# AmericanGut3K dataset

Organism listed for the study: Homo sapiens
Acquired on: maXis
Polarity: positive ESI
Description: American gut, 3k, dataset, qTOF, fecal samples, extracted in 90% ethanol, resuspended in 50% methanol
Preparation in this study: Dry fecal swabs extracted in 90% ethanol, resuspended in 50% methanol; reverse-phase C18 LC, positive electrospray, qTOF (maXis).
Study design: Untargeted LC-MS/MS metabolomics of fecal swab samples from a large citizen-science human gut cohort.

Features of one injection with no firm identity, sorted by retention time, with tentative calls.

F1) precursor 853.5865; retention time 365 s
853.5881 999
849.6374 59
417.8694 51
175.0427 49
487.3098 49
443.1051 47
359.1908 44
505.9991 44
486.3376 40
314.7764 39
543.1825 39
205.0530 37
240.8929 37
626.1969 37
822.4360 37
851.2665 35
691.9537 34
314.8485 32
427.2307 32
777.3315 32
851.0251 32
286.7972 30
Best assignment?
Tentative composition C42H86NaO15+. This ion alone may not settle the call.

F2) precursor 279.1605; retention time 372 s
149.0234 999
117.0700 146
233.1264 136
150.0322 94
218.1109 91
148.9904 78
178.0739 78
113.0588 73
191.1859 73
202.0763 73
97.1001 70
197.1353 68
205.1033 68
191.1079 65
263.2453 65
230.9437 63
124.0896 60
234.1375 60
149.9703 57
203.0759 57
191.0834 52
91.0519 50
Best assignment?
Ion C16H23O4+, likely [M+H]+ of C16H22O4; structure open. Class: Benzene and substituted derivatives. This scan alone may not settle the call. (p = 0.74).
Assigned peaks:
  m/z 149.0234 C8H5O3+
  m/z 117.0700 C9H9+
  m/z 113.0588 C6H9O2+
  m/z 97.1001 C7H13+
Candidates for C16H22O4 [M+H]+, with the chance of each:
  Dibutyl phthalate, CCCCOC(=O)c1ccccc1C(=O)OCCCC: 0.24
  Diisobutyl phthalate, CC(C)COC(=O)c1ccccc1C(=O)OCC(C)C: 0.03
  something else: 0.73

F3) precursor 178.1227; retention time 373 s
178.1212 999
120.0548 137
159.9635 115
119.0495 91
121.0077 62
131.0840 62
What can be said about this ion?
Tentative composition C11H16NO+.

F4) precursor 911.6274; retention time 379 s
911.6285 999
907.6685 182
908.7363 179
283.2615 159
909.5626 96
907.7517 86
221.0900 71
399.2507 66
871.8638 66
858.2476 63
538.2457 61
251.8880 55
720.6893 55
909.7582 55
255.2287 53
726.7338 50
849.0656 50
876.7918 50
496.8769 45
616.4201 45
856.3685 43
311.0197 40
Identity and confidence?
The ion is C45H92NaO16+. This ion alone may not settle the call.

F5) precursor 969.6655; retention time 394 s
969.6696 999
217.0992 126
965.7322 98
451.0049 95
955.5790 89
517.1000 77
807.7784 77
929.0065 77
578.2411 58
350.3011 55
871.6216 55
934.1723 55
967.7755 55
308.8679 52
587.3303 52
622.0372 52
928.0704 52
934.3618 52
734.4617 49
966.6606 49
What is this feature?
Tentative composition C48H98NaO17+. This ion alone may not settle the call.

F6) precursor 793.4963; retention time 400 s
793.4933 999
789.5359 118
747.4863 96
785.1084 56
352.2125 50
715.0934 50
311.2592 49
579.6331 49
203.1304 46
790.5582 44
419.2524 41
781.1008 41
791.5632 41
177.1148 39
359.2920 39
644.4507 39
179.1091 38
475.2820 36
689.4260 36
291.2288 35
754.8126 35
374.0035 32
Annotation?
Tentative composition C38H74NaO15+. This ion alone may not settle the call.

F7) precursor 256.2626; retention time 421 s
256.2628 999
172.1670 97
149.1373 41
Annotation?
Tentative composition C16H34NO+. This scan alone may not settle the call.

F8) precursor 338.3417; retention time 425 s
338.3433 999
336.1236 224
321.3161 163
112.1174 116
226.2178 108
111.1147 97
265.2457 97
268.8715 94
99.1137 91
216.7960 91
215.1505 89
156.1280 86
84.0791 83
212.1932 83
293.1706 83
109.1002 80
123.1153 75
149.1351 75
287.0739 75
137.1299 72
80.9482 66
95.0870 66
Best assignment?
Tentative composition C22H44NO+.

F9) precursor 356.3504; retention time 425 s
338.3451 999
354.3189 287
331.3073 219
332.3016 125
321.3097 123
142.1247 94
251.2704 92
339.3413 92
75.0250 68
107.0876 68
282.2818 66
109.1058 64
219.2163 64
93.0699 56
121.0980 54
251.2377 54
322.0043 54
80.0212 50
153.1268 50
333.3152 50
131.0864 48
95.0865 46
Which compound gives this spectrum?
The ion is C22H46NO2+. This scan alone may not settle the call.

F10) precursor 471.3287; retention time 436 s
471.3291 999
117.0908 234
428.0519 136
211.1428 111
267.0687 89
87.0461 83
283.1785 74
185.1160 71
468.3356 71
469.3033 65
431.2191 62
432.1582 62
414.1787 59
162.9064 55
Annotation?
Tentative composition C24H48NaO7+. This ion alone may not settle the call.

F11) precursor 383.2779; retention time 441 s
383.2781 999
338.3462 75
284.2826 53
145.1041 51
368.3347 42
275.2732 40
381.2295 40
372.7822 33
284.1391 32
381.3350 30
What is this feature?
Tentative composition C22H39O5+. This scan alone may not settle the call.

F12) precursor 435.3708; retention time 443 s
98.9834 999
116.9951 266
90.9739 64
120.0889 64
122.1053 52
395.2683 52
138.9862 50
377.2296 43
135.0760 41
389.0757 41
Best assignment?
Tentative composition C24H51O6+. This scan alone may not settle the call. Some main peaks are unassigned, so the spectrum may be mixed.

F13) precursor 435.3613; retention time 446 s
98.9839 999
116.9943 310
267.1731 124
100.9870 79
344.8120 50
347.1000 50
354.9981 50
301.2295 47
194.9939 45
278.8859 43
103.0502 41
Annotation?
Tentatively Tris(2-ethylhexyl)phosphate, CCCCC(CC)COP(=O)(OCC(CC)CCCC)OCC(CC)CCCC (C24H51O4P, [M+H]+). (p = 0.65).
Assigned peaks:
  m/z 267.1731 C12H28O4P+
  m/z 98.9839 H4O4P+
Candidates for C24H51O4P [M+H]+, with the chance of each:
  Tris(2-ethylhexyl)phosphate, CCCCC(CC)COP(=O)(OCC(CC)CCCC)OCC(CC)CCCC: 0.65
  dodecyl dihexyl phosphate, CCCCCCCCCCCCOP(=O)(OCCCCCC)OCCCCCC: 0.05
  something else: 0.30

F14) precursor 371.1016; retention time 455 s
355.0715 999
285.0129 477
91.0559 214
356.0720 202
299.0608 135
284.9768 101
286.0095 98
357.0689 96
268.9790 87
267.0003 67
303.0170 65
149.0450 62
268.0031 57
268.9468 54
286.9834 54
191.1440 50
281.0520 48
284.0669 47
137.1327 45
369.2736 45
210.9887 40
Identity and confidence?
Reads as siloxane background ion. (p = 0.95)

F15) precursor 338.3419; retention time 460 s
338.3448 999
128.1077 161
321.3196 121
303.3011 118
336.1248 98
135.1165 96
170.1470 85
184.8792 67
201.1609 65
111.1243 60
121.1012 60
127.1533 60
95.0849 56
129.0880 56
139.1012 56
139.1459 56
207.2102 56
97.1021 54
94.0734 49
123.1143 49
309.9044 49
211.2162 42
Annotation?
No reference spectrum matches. No formula scored well. By mass alone: 135.1165 C10H15+, 128.1077 C7H14NO+, 121.1012 C9H13+, 95.0849 C7H11+.
